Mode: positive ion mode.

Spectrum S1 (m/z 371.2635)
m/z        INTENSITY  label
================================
70.0666    81         C4H8N+
100.1145   103
111.0471   47
128.0751   150
140.0738   54
141.1035   47         C7H13N2O+
182.1552   103        C11H20NO+
209.1707   79
210.1514   999        C12H20NO2+
227.1751   213        C12H23N2O2+ (piece *CCCCCCNC(=O)CCCCC(N)=O)
228.1589   97
244.2047   205        C12H26N3O2+ (piece *NCCCCCCNC(=O)CCCCC(N)=O)
288.2971   71
336.2221   47
337.2071   143
354.2337   115
Best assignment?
[M+H]+ of C18H34N4O4, probably N'-[6-[(6-amino-6-oxohexanoyl)amino]hexyl]hexanediamide, NC(=O)CCCCC(=O)NCCCCCCNC(=O)CCCCC(N)=O. A better scan would help confirm this. (p = 0.71). Observed at 2.4 min.
Ranked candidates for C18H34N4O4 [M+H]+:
  N'-[6-[(6-amino-6-oxohexanoyl)amino]hexyl]hexanediamide, NC(=O)CCCCC(=O)NCCCCCCNC(=O)CCCCC(N)=O, p=0.71
  not listed, p=0.29

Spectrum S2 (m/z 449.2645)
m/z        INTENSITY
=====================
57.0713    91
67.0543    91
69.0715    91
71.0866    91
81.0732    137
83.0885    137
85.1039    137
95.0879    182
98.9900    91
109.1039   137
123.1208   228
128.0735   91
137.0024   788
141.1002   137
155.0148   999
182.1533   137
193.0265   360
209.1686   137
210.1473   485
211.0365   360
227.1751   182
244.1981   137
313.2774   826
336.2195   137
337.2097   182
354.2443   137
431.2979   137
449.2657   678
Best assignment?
By mass alone: 71.0866 C5H11+, 69.0715 C5H9+, 57.0713 C4H9+. Formula: undetermined. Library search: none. Observed at 2.4 min.

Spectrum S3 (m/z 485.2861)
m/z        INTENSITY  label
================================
313.2749   999        C19H37O3+
Which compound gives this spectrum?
Tentatively the lipid LPG 16:0 (C22H45O9P, [M+H]+). (p = 0.69). Observed at 2.4 min.

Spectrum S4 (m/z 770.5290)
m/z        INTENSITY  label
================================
184.0739   999        C5H15NO4P+
611.4830   60         C36H68O5P+
678.4756   337        C35H69NO9P+
752.5191   80
Which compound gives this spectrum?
Ion C42H77NO9P+, likely [M+H]+ of C42H76NO9P; structure open. Likely class: Glycerophospholipids. (p = 0.75). Observed at 2.4 min.

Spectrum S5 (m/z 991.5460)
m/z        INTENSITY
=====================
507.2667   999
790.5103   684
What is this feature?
Likely the lipid LPG 16:0 (C22H45O9P, [2M+Na]+). Another ion of the same compound would help confirm this. (p = 0.84). Observed at 2.4 min.

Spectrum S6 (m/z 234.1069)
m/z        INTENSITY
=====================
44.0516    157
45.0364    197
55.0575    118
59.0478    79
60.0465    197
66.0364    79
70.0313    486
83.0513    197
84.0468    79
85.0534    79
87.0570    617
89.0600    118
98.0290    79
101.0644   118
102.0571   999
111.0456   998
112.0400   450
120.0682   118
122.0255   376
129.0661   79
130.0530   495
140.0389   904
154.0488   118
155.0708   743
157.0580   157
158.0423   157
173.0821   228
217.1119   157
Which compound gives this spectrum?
By mass alone: 89.0600 C4H9O2+. Formula: undetermined. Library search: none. Observed at 2.4 min.

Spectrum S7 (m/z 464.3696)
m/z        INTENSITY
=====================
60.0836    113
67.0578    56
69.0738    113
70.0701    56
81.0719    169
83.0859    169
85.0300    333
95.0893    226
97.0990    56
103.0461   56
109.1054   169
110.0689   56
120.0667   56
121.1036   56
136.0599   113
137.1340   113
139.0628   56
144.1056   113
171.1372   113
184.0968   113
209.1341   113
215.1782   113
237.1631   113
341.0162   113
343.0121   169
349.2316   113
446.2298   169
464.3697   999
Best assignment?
By mass alone: 137.1340 C10H17+, 121.1036 C9H13+, 120.0667 C4H10NO3+, 85.0300 C4H5O2+, 83.0859 C6H11+, 81.0719 C6H9+. Formula: undetermined. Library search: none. Observed at 2.4 min.

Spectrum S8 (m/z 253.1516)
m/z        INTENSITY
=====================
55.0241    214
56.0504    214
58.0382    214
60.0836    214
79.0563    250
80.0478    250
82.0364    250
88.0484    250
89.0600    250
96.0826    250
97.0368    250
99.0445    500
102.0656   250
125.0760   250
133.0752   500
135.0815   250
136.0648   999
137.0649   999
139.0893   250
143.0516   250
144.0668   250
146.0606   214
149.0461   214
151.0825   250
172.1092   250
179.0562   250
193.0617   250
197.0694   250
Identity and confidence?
By mass alone: 144.0668 C6H10NO3+, 102.0656 C3H8N3O+, 96.0826 C6H10N+, 89.0600 C4H9O2+, 56.0504 C3H6N+. Possible markers: 89.0600 (polyethylene glycol unit). Formula: undetermined. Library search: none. Observed at 2.4 min.

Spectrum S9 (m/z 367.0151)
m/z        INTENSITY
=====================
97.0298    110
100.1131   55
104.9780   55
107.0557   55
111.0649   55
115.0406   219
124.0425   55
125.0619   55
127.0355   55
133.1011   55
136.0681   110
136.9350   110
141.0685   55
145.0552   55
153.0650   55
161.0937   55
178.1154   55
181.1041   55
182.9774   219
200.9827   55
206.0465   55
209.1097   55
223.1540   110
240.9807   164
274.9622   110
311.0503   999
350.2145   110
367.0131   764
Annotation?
By mass alone: 125.0619 C7H9O2+, 100.1131 C6H14N+. Formula: undetermined. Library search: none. Observed at 2.4 min.

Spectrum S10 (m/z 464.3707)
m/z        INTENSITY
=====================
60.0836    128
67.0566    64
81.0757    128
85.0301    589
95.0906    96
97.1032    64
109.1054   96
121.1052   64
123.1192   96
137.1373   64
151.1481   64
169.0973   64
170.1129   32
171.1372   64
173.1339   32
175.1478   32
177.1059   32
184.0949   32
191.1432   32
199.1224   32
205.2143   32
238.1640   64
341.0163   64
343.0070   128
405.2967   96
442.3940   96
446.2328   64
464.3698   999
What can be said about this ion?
By mass alone: 123.1192 C9H15+, 97.1032 C7H13+, 85.0301 C4H5O2+. Formula: undetermined. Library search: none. Observed at 2.4 min.

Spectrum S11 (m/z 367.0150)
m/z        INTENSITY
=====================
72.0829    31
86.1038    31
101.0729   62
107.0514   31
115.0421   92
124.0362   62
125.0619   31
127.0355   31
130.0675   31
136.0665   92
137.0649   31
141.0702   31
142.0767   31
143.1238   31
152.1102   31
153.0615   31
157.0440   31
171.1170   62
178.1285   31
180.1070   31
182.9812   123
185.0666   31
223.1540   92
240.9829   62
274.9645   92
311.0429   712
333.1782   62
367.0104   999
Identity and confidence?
By mass alone: 101.0729 C4H9N2O+. Candidate ion formulas, none certain: C7H14N4NaO8P2+ (55% of fragment height). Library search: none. Observed at 2.4 min.

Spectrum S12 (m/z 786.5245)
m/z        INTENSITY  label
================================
60.0825    25         C3H10N+
85.0313    74
109.0584   25
184.0758   603
277.1733   74
351.2093   123        C20H32O3P+
369.2266   176
377.2025   25
397.3384   98
431.1783   25         C27H28O3P+
438.3246   25         C25H44NO5+
456.1936   25
456.4037   399
474.2146   49
492.2166   25
492.3476   25         C25H51NO6P+
586.2091   25
602.4885   25
603.3961   25
627.4982   74
645.5043   227
727.4437   49
728.5091   25
750.4236   25
768.2358   49
768.4968   173
769.4476   25
786.5131   999
What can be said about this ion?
Tentative composition C42H77NO10P+. A better scan would help confirm this. (p = 0.79). Observed at 2.4 min.

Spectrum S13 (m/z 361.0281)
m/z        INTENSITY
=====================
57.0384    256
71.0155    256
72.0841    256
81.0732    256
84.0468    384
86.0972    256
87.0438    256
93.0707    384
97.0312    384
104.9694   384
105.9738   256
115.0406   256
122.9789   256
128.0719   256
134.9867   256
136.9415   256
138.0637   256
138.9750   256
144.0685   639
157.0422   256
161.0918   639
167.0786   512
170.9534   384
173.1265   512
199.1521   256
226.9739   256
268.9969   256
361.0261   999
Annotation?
By mass alone: 93.0707 C7H9+, 87.0438 C4H7O2+, 86.0972 C5H12N+. Possible markers: 86.0972 (leucine or isoleucine immonium). Formula: undetermined. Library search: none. Observed at 2.4 min.

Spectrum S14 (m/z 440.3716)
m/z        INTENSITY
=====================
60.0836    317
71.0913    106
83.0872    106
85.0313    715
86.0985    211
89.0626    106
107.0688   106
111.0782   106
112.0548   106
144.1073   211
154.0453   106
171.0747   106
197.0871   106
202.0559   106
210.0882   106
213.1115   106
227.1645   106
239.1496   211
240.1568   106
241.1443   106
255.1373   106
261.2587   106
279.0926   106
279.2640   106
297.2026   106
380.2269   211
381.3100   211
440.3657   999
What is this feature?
By mass alone: 86.0985 C5H12N+, 83.0872 C6H11+. Possible markers: 86.0985 (leucine or isoleucine immonium). Formula: undetermined. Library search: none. Observed at 2.4 min.

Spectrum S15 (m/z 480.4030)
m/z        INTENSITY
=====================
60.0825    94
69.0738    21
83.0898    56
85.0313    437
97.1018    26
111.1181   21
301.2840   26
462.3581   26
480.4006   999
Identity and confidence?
By mass alone: 97.1018 C7H13+, 60.0825 C3H10N+. Formula: undetermined. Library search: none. Observed at 2.4 min.

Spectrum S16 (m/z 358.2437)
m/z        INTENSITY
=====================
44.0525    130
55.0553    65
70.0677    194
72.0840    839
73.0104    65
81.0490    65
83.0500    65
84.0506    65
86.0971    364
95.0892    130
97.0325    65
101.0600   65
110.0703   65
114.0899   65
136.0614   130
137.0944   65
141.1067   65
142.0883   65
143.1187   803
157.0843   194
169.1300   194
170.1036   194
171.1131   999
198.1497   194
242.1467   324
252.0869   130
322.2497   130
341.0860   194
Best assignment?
By mass alone: 86.0971 C5H12N+, 55.0553 C4H7+. Possible markers: 86.0971 (leucine or isoleucine immonium). Formula: undetermined. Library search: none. Observed at 2.4 min.

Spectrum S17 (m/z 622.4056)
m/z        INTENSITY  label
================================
184.0737   999        C5H15NO4P+
237.0028   42
299.1266   42         C11H24O7P+
361.2261   42
362.2791   42
389.1759   42
450.2398   42
453.2026   42
460.1786   42
478.1729   42
479.2182   42
481.3370   42
491.2470   42
506.2349   42
507.2219   42
515.2126   42
518.2121   42
523.2530   42
530.2905   42
536.2289   42
546.2292   125
550.2170   42
551.2592   346
562.2008   83
563.2275   42
578.2403   83
590.2165   42
604.2241   83
Which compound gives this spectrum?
Tentatively the lipid PC 23:1;O (C31H60NO9P, [M+H]+). (p = 0.58) The spectrum may be mixed. Observed at 2.4 min.

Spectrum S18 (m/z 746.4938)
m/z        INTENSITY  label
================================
109.1023   82         C8H13+
184.0775   999        C12H10NO+
277.1800   329        C17H25O3+
351.2142   410
368.0121   82
369.2208   246
370.0989   82
419.1936   82
431.1807   82
492.2379   82         C22H39NO9P+
510.2424   82
528.1569   82
533.3204   70
537.2446   70
540.2258   70
547.3136   164
549.2615   82
587.2058   82
587.4169   82
605.4614   329
624.2632   164
708.2979   82
710.4612   82
713.2244   82
726.2684   246
726.4730   246
728.2162   164
728.4703   246
What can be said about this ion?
Tentative composition C39H73NO10P+. (p = 0.58). Observed at 2.4 min.

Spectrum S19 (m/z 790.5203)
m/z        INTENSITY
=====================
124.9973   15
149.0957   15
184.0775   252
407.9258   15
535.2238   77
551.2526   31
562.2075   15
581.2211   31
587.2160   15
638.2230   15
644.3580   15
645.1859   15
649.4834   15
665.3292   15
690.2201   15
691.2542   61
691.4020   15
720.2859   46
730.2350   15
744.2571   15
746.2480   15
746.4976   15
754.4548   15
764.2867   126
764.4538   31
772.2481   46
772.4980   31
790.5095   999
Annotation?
Tentative composition C41H77NO11P+. Observed at 2.4 min.

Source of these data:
Organism or sample type: Haliotis discus hannai
MS platform: ABI Sciex 5600 TripleTOF
Material: hepatopancreas
Method: positive ion mode, HILIC
Acclimation: 30 °C for 62 days
Treatment: 31 °C acute heat for 3 hours
This injection: chromatography: HILIC; Acquity UPLC BEH Amide (100 x 2.1mm, 1.7µm); heat exposure: group H exposure to 31°C for 3hours
Title: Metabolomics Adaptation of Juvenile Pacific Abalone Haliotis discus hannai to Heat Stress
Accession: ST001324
